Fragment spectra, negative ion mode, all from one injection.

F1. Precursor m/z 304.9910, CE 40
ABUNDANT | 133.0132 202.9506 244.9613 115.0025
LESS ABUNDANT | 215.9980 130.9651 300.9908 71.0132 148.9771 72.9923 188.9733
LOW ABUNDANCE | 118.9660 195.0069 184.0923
Formula: undetermined. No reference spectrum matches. The spectrum may be mixed. tR 104 s.

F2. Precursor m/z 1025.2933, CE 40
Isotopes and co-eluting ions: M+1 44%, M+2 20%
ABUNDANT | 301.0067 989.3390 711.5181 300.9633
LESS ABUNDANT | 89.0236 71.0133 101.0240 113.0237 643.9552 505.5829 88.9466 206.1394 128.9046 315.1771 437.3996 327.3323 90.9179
Formula: undetermined. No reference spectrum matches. tR 87 s.

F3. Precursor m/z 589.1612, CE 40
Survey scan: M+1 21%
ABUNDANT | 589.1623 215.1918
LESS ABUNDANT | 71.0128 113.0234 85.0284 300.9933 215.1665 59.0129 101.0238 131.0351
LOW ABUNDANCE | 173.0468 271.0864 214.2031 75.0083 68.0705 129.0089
Formula: undetermined. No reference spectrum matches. tR 88 s.

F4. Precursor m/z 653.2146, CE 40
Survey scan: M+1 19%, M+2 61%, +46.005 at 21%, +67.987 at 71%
ABUNDANT | 149.0444 [C5H9O5-] 300.9997
LESS ABUNDANT | 89.0238 [C3H5O3-] 180.2219 229.7617
Ion formula probably C23H41O21-. Another ion of the same compound would help confirm this. Confidence 0.66. tR 91 s.

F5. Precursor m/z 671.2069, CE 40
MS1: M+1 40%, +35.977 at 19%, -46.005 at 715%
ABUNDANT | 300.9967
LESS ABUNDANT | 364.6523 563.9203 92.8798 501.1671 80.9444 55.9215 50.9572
Ion formula probably C26H39O20-. Another ion of the same compound would help confirm this. tR 93 s.

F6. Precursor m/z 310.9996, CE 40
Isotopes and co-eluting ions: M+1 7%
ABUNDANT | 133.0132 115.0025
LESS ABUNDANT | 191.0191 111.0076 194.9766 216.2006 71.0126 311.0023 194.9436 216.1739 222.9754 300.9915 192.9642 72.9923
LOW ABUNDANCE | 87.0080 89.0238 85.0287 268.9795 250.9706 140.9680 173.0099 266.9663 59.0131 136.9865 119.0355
Formula: undetermined. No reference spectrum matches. tR 104 s.

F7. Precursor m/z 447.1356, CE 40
ABUNDANT | 105.0182 [C3H5O4-]
LESS ABUNDANT | 214.2019 300.9840 214.2512 214.2395 87.0085 [C3H3O3-]
LOW ABUNDANCE | 103.0030 [C3H3O4-] 341.1115 59.0130 [C2H3O2-] 72.9926 156.8210 426.8992 142.0986
Ion formula probably C15H27O15-. Another ion of the same compound would help confirm this. Confidence 0.64. tR 90 s.

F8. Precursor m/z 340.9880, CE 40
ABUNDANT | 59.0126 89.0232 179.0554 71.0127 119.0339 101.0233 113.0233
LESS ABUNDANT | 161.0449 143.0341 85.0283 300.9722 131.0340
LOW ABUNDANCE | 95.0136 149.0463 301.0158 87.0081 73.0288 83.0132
Formula: undetermined. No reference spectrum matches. The spectrum may be mixed. tR 100 s.

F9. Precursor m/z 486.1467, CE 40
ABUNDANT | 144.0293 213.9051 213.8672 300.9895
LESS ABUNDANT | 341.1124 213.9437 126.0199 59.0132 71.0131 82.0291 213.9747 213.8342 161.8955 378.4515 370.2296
Ion formula probably C17H28NO15-. tR 99 s.

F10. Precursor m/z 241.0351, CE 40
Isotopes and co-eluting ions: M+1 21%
ABUNDANT | 153.0548 [C8H9O3- (C2O4 lost)]
LESS ABUNDANT | 137.0232 [C7H5O3-] 77.0386 [C6H5-] 93.0343 [C6H5O-] 109.0660 [C7H9O-] 95.0502 [C6H7O-] 121.0293 [C7H5O2-] 78.9585 197.0472
LOW ABUNDANCE | 96.9598 223.0745 205.9133 60.0796 213.0526 66.8954 117.1172
Ion formula probably C10H9O7-. Confidence 0.63. tR 90 s.

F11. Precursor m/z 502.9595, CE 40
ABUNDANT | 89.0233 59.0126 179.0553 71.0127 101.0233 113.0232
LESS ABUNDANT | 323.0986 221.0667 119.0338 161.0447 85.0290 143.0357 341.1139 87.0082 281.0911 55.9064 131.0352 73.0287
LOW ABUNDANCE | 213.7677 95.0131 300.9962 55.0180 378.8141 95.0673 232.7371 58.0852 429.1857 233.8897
Formula: undetermined. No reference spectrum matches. The spectrum may be mixed. tR 97 s.

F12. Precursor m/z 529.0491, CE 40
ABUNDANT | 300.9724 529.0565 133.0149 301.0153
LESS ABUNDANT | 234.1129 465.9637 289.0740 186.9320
Formula: undetermined. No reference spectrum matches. tR 102 s.

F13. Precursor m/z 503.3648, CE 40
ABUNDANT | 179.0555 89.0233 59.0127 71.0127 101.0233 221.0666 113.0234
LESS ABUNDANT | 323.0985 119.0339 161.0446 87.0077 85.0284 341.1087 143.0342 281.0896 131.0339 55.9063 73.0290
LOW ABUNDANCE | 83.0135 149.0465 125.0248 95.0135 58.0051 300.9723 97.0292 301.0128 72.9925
Formula: undetermined. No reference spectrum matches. The spectrum may be mixed. tR 90 s.

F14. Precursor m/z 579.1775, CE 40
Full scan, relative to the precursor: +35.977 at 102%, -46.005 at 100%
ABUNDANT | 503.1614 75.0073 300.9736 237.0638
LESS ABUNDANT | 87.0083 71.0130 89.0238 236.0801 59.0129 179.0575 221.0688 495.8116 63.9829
Ion formula probably C20H35O19-. Another ion of the same compound would help confirm this. tR 90 s.

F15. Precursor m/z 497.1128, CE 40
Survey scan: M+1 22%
ABUNDANT | 154.9952 [C4H4NaO5-] 136.9845 [C4H2NaO4-]
LESS ABUNDANT | 497.1125 [C16H26NaO16- precursor] 133.0131 [C4H5O5-] 72.9926 [C2HO3-] 301.0080 112.9856 [C2H2NaO4-]
LOW ABUNDANCE | 115.0040 300.9665 71.0131 72.9877 154.9300
Ion formula probably C16H26NaO16-. Another ion of the same compound would help confirm this. Confidence 0.69. tR 93 s.

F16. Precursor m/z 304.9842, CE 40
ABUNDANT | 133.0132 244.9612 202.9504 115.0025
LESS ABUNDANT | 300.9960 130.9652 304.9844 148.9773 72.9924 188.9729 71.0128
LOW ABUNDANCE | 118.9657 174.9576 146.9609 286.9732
Precursor loses C2H4O2 to 244.9612. Formula: undetermined. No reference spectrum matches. The spectrum may be mixed. tR 104 s.

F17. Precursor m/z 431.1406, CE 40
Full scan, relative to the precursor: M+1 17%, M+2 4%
ABUNDANT | 89.0232 [C3H5O3-] 341.1094
LESS ABUNDANT | 88.9871 [C2HO4-] 148.9106 59.0132 [C2H3O2-]
LOW ABUNDANCE | 179.0580 301.0063 119.0346 71.0131 385.0786 431.1453 101.0240 113.0241
Ion formula probably C15H27O14-. Confidence 0.77. tR 94 s.

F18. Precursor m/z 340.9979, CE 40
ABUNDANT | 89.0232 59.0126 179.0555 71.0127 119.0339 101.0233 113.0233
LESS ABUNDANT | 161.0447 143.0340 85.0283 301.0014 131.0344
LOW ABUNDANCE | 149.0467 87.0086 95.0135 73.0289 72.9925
Formula: undetermined. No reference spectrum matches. The spectrum may be mixed. tR 91 s.

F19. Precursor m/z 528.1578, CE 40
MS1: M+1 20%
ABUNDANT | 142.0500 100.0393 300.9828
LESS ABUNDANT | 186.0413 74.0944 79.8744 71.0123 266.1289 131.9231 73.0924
Formula: undetermined. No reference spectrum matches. tR 90 s.

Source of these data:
Source: Triticum aestivum
Mass spectrometer: Thermo Q Exactive HF-X Orbitrap
Method: negative polarity, C18
Strain: Zhoumai 22
Material: grain
Extract: 80% methanol
Run details: chromatography: Reversed phase; Thermo Hypersil GOLD C18 (100 x 2.1mm, 1.9um); sample source: wheat grains
Project: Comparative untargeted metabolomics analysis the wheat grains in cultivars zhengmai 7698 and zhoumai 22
